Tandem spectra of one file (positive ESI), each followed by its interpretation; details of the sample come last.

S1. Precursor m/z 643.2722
181.0474 [100] [C9H9O4+] 343.1037 [23] [C15H19O9+] 182.0504 [18] 133.0862 [8] [C6H13O3+] 131.0662 [7] 199.0565 [7] 417.1501 [7] [C22H25O8+] 221.0769 [6] 177.1062 [6] 167.0690 [6] [C9H11O3+] 344.1072 [6] 453.2629 [5] 425.2218 [5] 431.2083 [5] 641.2782 [5] 641.3290 [5] 325.0888 [5] [C15H17O8+] 494.9626 [5] 641.2323 [5] 211.0748 [5] [C14H11O2+] 418.1511 [5] 326.0961 [4] 523.2242 [4] 358.1363 [4] 640.2596 [4] 223.1278 [4] 641.3978 [4] 217.1201 [4] 407.1785 [4] 81.0278 [4] 181.0192 [4] 283.0748 [4] 307.0822 [4] 403.1939 [4] 435.9020 [4] 636.0365 [4]
Identity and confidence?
C34H43O12+; most likely C34H42O12 as [M+H]+. No structure assigned. Likely class: Tannins. A better scan would help confirm this. (p = 0.90). RT = 3.3 min.
Structure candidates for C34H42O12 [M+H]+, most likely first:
- COc1cc(C(=O)OCC2OC(OC(CCCCc3ccc(O)cc3)CCc3ccc(O)cc3)C(O)C(O)C2O)cc(OC)c1O (in silico), p=11%
- not listed, p=89%

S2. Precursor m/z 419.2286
401.2178 [100] [C20H33O8+ (loss of H2O)] 213.1115 [52] [C11H17O4+] 227.1270 [49] [C12H19O4+ (loss of C8H16O5)] 245.1371 [35] [C12H21O5+ (loss of C8H14O4)] 231.1232 [33] [C11H19O5+ (loss of C9H16O4)] 383.2074 [24] [C20H31O7+ (loss of 2 H2O)] 402.2200 [19] 149.0580 [17] [C9H9O2+] 189.1084 [11] 295.0979 [9] [C11H19O9+ (loss of C9H16)] 157.0828 [9] 175.0963 [8] [C8H15O4+] 384.2141 [8] 125.0940 [7] [C8H13O+] 417.2231 [6] 246.1427 [5] 228.1334 [5] 171.0997 [5] [C9H15O3+] 417.2538 [4] 214.1144 [4] 153.0905 [4]
Identity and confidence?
Best ion formula, uncertain: C20H35O9+. RT = 3.3 min

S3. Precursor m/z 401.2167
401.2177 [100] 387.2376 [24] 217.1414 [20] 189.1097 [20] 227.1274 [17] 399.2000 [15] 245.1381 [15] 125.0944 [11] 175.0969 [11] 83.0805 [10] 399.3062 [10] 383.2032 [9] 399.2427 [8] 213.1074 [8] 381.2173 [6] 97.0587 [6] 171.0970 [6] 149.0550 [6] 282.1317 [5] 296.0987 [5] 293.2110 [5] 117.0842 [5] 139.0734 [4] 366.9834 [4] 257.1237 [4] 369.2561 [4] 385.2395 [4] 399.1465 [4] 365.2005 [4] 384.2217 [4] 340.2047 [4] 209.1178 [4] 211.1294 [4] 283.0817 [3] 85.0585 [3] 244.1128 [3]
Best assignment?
Best ion formula, uncertain: C20H33O8+. This ion alone may not settle the call. RT = 3.3 min

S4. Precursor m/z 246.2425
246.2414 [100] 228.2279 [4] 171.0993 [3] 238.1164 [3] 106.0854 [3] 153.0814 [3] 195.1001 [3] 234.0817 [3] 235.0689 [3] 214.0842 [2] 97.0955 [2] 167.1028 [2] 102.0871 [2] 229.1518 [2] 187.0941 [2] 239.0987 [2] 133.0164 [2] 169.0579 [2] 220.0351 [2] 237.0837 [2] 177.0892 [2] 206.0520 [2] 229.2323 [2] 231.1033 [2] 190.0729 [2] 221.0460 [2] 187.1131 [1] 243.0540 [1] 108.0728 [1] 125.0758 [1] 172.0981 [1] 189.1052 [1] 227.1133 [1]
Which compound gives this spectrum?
Best ion formula, uncertain: C14H32NO2+. RT = 3.4 min

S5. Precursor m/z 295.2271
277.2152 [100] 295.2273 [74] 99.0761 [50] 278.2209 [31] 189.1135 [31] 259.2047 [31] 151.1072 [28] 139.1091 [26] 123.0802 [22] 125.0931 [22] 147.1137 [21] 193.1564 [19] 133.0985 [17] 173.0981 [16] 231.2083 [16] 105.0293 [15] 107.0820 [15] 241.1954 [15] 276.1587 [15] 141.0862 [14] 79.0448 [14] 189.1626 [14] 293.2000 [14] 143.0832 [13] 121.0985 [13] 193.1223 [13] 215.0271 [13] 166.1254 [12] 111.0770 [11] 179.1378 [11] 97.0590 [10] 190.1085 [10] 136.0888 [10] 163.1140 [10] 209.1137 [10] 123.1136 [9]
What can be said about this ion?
Composition C18H31O3+; not identified further. Much of the strong signal is not assigned to this ion. RT = 3.4 min

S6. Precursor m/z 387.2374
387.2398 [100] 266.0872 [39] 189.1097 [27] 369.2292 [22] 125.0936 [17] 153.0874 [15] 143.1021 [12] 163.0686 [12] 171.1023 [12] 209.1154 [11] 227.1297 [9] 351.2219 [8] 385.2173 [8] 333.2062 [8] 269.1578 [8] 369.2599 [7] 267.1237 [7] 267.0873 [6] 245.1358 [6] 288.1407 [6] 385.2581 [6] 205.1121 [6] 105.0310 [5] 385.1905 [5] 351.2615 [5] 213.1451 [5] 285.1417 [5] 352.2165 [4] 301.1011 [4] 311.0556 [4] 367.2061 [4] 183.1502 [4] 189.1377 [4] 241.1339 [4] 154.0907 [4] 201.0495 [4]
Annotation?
Best ion formula, uncertain: C20H35O7+. RT = 3.4 min

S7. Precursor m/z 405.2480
387.2379 [100] [C20H35O7+ (loss of H2O)] 245.1395 [30] [C12H21O5+ (loss of C8H16O3)] 369.2281 [20] [C20H33O6+ (loss of 2 H2O)] 227.1278 [19] [C12H19O4+ (loss of C8H18O4)] 217.1413 [18] [C11H21O4+ (loss of C9H16O4)] 189.1092 [17] 125.0937 [15] 388.2385 [14] 171.1003 [13] [C9H15O3+] 403.2070 [7] 229.1428 [5] [C12H21O4+ (loss of C8H16O4)] 246.1429 [5] 143.1051 [4] [C8H15O2+] 403.1721 [4] 199.1301 [4] 304.1610 [3]
Annotation?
Best ion formula, uncertain: C20H37O8+. RT = 3.4 min

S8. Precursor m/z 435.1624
435.1631 [100] [C20H28NaO9+ (precursor)] 245.1383 [16] [C12H21O5+ (loss of C8H7NaO4)] 227.1264 [9] 415.2318 [7] 397.2224 [3] 189.1110 [3] [C9H17O4+] 433.2222 [2] 228.1298 [2] 246.1420 [2] 416.2338 [2] 433.2573 [2] 125.0940 [1] 171.1014 [1] [C9H15O3+] 398.2269 [1] 433.1477 [1] 377.1583 [1] 417.2352 [1] 229.1334 [1]
What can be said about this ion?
Best ion formula, uncertain: C20H28NaO9+. A better scan would help confirm this. (p = 0.76). RT = 3.4 min

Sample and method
Species: Homo sapiens
Mass spectrometer: maXis
Sample: clinical group: healthy; material: skin
Dataset: DrugMetabolism
